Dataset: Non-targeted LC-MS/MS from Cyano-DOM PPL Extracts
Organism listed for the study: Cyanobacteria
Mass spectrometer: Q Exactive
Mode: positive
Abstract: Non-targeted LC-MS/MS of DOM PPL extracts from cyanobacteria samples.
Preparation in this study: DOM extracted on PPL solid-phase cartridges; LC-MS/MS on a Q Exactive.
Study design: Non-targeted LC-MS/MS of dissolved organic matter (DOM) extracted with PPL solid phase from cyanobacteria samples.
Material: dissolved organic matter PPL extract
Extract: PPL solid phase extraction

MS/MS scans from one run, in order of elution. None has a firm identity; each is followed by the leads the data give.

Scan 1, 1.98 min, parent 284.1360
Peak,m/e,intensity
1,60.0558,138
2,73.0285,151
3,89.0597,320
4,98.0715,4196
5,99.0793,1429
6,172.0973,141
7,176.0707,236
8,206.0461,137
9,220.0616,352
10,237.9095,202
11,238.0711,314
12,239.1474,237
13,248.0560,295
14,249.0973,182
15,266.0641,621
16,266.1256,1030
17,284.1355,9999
Losses from the precursor: H2O to 266.1256. By mass alone: 89.0597 C4H9O2+.

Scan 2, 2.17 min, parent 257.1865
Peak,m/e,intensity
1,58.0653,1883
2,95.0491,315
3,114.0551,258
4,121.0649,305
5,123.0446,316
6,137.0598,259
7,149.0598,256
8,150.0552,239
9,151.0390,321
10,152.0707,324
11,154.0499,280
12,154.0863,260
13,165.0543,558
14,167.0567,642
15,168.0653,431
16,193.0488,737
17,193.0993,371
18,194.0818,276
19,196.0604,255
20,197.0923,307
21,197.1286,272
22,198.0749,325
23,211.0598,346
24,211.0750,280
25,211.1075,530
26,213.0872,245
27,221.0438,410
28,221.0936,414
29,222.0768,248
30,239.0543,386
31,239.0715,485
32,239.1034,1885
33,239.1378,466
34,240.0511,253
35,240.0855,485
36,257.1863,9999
Tentative composition C13H25N2O3+. Another ion of the same compound would help confirm this.

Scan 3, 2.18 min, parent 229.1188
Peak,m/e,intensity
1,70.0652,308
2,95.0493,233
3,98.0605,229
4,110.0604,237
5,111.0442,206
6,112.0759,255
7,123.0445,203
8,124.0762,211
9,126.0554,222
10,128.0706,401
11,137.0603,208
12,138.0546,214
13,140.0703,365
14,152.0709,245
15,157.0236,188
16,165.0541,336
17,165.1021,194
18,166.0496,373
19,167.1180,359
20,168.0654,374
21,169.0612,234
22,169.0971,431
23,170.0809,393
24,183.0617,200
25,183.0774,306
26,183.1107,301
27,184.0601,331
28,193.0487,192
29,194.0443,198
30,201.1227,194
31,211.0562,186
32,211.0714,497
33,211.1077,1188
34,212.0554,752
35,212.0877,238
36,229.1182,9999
Likely formula C10H16N2O4 ([M+H]+, ion C10H17N2O4+).
Peaks: 70.0652 C4H8N+ | 95.0493 C6H7O+ | 98.0605 C5H8NO+ | 110.0604 C6H8NO+ | 111.0442 C6H7O2+ | 112.0759 C6H10NO+ | 123.0445 C7H7O2+ | 124.0762 C7H10NO+ | 126.0554 C6H8NO2+ | 128.0706 C6H10NO2+ | 137.0603 C8H9O2+ (loss of C2H8N2O2) | 138.0546 C7H8NO2+ (loss of C3H9NO2) | 140.0703 C7H10NO2+ (loss of C3H7NO2) | 152.0709 C8H10NO2+ (loss of C2H7NO2) | 157.0236 C5H5N2O4+ (loss of C5H12) | 165.0541 C9H9O3+ (loss of CH8N2O) | 165.1021 C9H13N2O+ (loss of CH2O2 + H2O) | 166.0496 C8H8NO3+ (loss of C2H9NO) | 167.1180 C9H15N2O+ (loss of CH2O3) | 168.0654 C8H10NO3+ (loss of C2H7NO) | 169.0612 C7H9N2O3+ (loss of C3H8O) | 169.0971 C8H13N2O2+ (loss of C2H4O2) | 170.0809 C8H12NO3+ (loss of C2H5NO) | 183.0774 C8H11N2O3+ (loss of C2H6O) | 184.0601 C8H10NO4+ (loss of C2H7N) | 201.1227 C9H17N2O3+ (loss of CO) | 211.1077 C10H15N2O3+ (loss of H2O) | 229.1182 precursor

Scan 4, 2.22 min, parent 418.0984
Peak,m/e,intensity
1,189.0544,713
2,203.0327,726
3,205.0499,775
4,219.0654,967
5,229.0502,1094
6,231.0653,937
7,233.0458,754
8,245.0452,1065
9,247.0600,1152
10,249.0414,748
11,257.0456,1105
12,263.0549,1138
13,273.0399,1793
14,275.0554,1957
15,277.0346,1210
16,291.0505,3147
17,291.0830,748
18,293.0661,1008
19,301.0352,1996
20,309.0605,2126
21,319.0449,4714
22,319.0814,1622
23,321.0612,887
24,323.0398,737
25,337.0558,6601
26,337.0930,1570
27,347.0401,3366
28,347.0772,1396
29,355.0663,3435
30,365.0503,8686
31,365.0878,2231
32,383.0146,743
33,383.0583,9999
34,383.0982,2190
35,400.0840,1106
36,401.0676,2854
Likely formula C16H16O12 ([M+NH4]+, ion C16H20NO12+).
Peaks: 189.0544 C11H9O3+ | 203.0327 C11H7O4+ | 205.0499 C11H9O4+ | 219.0654 C12H11O4+ | 229.0502 C13H9O4+ | 231.0653 C13H11O4+ | 233.0458 C12H9O5+ | 245.0452 C13H9O5+ | 247.0600 C13H11O5+ | 257.0456 C14H9O5+ | 263.0549 C13H11O6+ | 273.0399 C14H9O6+ | 275.0554 C14H11O6+ | 277.0346 C13H9O7+ | 291.0505 C14H11O7+ | 293.0661 C14H13O7+ | 301.0352 C15H9O7+ | 309.0605 C14H13O8+ | 319.0449 C15H11O8+ (loss of CH9NO4) | 321.0612 C15H13O8+ (loss of CH7NO4) | 323.0398 C14H11O9+ (loss of C2H9NO3) | 337.0558 C15H13O9+ (loss of CH7NO3) | 347.0401 C16H11O9+ (loss of H9NO3) | 355.0663 C15H15O10+ (loss of CH5NO2) | 365.0503 C16H13O10+ (loss of 2 H2O + NH3)

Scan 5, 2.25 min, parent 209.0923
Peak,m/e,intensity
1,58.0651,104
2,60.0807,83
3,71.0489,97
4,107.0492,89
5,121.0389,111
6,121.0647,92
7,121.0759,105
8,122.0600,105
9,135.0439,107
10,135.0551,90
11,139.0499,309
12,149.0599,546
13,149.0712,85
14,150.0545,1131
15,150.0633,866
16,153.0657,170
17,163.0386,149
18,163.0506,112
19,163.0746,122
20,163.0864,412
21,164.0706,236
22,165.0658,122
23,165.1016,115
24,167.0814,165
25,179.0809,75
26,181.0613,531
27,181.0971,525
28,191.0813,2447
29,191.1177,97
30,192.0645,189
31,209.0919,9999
Likely formula C10H12N2O3 ([M+H]+, ion C10H13N2O3+).
Peaks: 58.0651 C3H8N+ | 121.0389 C6H5N2O+ (loss of C4H8O2) | 121.0759 C7H9N2+ (loss of C3H4O3) | 122.0600 C7H8NO+ (loss of C3H5NO2) | 135.0439 C8H7O2+ (loss of C2H6N2O) | 139.0499 C6H7N2O2+ (loss of C4H6O) | 149.0599 C9H9O2+ (loss of CH4N2O) | 150.0545 C8H8NO2+ (loss of C2H5NO) | 153.0657 C7H9N2O2+ (loss of C3H4O) | 163.0386 C9H7O3+ (loss of CH6N2) | 163.0506 C8H7N2O2+ (loss of C2H6O) | 163.0864 C9H11N2O+ (loss of CH2O2) | 164.0706 C9H10NO2+ (loss of CH3NO) | 165.0658 C8H9N2O2+ (loss of C2H4O) | 165.1016 C9H13N2O+ (loss of CO2) | 167.0814 C8H11N2O2+ (loss of C2H2O) | 181.0613 C8H9N2O3+ (loss of C2H4) | 181.0971 C9H13N2O2+ (loss of CO) | 191.0813 C10H11N2O2+ (loss of H2O) | 192.0645 C10H10NO3+ (loss of NH3) | 209.0919 precursor

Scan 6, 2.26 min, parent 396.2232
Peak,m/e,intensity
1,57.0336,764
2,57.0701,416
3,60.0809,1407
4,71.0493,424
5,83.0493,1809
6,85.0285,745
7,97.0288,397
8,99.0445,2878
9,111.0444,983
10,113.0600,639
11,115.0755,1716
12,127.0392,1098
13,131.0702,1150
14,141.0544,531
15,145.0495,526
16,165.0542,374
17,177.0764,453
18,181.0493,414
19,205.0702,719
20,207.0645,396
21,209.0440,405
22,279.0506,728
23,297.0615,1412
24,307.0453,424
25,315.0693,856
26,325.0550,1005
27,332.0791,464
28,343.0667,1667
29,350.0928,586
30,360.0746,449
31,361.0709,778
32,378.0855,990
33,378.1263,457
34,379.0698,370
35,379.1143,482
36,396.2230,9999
Tentative composition C17H34NO9+.
Peaks: 57.0336 C3H5O+ | 57.0701 C4H9+ | 60.0809 C3H10N+ | 71.0493 C4H7O+ | 83.0493 C5H7O+ | 85.0285 C4H5O2+ | 97.0288 C5H5O2+ | 99.0445 C5H7O2+ | 111.0444 C6H7O2+ | 113.0600 C6H9O2+ | 115.0755 C6H11O2+ | 127.0392 C6H7O3+ | 131.0702 C6H11O3+ | 141.0544 C7H9O3+ | 145.0495 C6H9O4+ | 165.0542 C9H9O3+ | 177.0764 C7H13O5+ | 181.0493 C9H9O4+ | 205.0702 C8H13O6+ | 207.0645 C11H11O4+ | 209.0440 C10H9O5+ | 396.2230 precursor

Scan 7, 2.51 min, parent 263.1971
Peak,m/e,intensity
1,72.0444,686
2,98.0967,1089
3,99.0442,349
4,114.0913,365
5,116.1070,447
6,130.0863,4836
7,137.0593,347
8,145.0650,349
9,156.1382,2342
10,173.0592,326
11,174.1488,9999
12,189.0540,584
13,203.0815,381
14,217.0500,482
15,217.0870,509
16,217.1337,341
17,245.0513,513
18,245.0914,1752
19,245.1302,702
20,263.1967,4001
Likely formula C12H26N2O4 ([M+H]+, ion C12H27N2O4+).
Peaks: 72.0444 C3H6NO+ | 98.0967 C6H12N+ | 116.1070 C6H14NO+ | 130.0863 C6H12NO2+ | 156.1382 C9H18NO+ | 174.1488 C9H20NO2+ (loss of C3H7NO2) | 263.1967 precursor

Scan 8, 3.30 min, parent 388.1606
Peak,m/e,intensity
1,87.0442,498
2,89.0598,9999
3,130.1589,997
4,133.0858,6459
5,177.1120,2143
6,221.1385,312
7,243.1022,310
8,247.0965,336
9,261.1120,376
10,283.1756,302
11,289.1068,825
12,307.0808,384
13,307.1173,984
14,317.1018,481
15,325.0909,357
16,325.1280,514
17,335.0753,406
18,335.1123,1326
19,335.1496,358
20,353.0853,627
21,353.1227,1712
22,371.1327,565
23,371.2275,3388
Likely formula C17H22O9 ([M+NH4]+, ion C17H26NO9+).
Peaks: 87.0442 C4H7O2+ | 89.0598 C4H9O2+ | 133.0858 C6H13O3+ | 177.1120 C8H17O4+ | 289.1068 C16H17O5+ (loss of CH9NO4) | 307.1173 C16H19O6+ (loss of CH7NO3) | 317.1018 C17H17O6+ (loss of H9NO3) | 325.1280 C16H21O7+ (loss of CH5NO2) | 335.1123 C17H19O7+ (loss of 2 H2O + NH3) | 353.1227 C17H21O8+ (loss of H2O + NH3) | 371.1327 C17H23O9+ (loss of NH3)

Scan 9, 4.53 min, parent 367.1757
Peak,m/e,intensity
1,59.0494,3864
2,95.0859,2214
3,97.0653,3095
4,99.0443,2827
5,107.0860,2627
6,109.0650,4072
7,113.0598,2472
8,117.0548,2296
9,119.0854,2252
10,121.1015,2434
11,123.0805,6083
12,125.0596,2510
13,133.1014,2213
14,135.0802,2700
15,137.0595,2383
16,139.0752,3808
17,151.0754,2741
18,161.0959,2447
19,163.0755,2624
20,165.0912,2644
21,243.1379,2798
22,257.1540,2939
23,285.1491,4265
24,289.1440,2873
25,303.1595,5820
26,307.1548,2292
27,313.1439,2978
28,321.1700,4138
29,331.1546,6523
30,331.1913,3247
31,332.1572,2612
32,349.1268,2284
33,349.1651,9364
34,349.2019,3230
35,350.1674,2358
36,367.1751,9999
Likely formula C19H26O7 ([M+H]+, ion C19H27O7+).
Peaks: 59.0494 C3H7O+ | 95.0859 C7H11+ | 97.0653 C6H9O+ | 99.0443 C5H7O2+ | 107.0860 C8H11+ | 109.0650 C7H9O+ | 113.0598 C6H9O2+ | 117.0548 C5H9O3+ | 119.0854 C9H11+ | 121.1015 C9H13+ | 123.0805 C8H11O+ | 125.0596 C7H9O2+ | 133.1014 C10H13+ | 135.0802 C9H11O+ | 137.0595 C8H9O2+ | 139.0752 C8H11O2+ | 151.0754 C9H11O2+ | 161.0959 C11H13O+ | 163.0755 C10H11O2+ | 165.0912 C10H13O2+ | 243.1379 C16H19O2+ | 257.1540 C17H21O2+ | 285.1491 C18H21O3+ (loss of CH6O4) | 289.1440 C17H21O4+ (loss of C2H6O3) | 303.1595 C18H23O4+ (loss of CH2O2 + H2O) | 307.1548 C17H23O5+ (loss of C2H4O2) | 313.1439 C19H21O4+ (loss of 3 H2O) | 321.1700 C18H25O5+ (loss of CH2O2) | 331.1546 C19H23O5+ (loss of 2 H2O) | 349.1651 C19H25O6+ (loss of H2O) | 367.1751 precursor

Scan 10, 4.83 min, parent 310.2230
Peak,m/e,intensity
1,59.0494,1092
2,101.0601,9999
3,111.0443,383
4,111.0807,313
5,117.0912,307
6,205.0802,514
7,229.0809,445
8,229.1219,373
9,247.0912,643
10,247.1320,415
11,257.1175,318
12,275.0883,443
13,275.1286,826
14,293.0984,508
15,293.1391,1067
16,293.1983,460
Tentative composition C14H32NO6+.
Peaks: 59.0494 C3H7O+ | 101.0601 C5H9O2+

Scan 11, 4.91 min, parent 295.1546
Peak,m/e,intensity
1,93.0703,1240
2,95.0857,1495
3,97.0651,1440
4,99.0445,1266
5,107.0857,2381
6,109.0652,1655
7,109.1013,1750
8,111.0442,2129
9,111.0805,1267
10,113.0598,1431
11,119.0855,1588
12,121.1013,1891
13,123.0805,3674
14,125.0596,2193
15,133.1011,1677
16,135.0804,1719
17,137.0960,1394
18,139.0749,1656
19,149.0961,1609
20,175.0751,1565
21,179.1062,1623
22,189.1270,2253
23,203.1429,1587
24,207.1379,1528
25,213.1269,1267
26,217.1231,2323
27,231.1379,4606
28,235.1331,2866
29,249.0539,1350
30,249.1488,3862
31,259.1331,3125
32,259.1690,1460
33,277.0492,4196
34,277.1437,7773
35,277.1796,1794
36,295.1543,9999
Tentative composition C16H23O5+.
Peaks: 93.0703 C7H9+ | 95.0857 C7H11+ | 97.0651 C6H9O+ | 99.0445 C5H7O2+ | 107.0857 C8H11+ | 109.0652 C7H9O+ | 109.1013 C8H13+ | 111.0442 C6H7O2+ | 111.0805 C7H11O+ | 113.0598 C6H9O2+ | 119.0855 C9H11+ | 121.1013 C9H13+ | 123.0805 C8H11O+ | 125.0596 C7H9O2+ | 133.1011 C10H13+ | 135.0804 C9H11O+ | 137.0960 C9H13O+ | 139.0749 C8H11O2+ | 149.0961 C10H13O+ | 175.0751 C11H11O2+ | 179.1062 C11H15O2+ | 189.1270 C13H17O+ | 203.1429 C14H19O+ (loss of C2H4O4) | 207.1379 C13H19O2+ (loss of C3H4O3) | 213.1269 C15H17O+ (loss of CH6O4) | 217.1231 C14H17O2+ (loss of C2H6O3) | 231.1379 C15H19O2+ (loss of CH2O2 + H2O) | 235.1331 C14H19O3+ (loss of C2H4O2) | 249.1488 C15H21O3+ (loss of CH2O2) | 259.1331 C16H19O3+ (loss of 2 H2O) | 277.1437 C16H21O4+ (loss of H2O) | 295.1543 precursor
